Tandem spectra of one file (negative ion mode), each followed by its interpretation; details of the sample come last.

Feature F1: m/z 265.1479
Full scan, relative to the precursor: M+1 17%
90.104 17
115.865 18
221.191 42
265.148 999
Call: Composition C12H25O4S-; not identified further. This scan alone may not settle the call. Retention time: 105 s. Collision energy 21.5.

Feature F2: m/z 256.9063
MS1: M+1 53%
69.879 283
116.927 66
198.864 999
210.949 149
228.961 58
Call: Likely inorganic or metal-containing ion. This scan alone may not settle the call. Estimated probability 0.78. Retention time: 106 s. Collision energy 21.5.

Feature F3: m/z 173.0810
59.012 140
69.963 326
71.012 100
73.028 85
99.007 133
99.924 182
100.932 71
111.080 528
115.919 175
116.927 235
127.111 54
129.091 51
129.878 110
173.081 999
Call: Likely inorganic or metal-containing ion. This scan alone may not settle the call. Estimated probability 0.78. The spectrum may be mixed. Retention time: 105 s. Collision energy 21.5.

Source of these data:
Sample origin: Solanum lycopersicum
MS platform: Thermo Q Exactive Plus Orbitrap
Extract: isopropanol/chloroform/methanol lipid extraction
Method: C30 reversed phase, negative mode
Treatment: hypoxia (48 h waterlogging)
Material: roots
Strain: Moneymaker
Title: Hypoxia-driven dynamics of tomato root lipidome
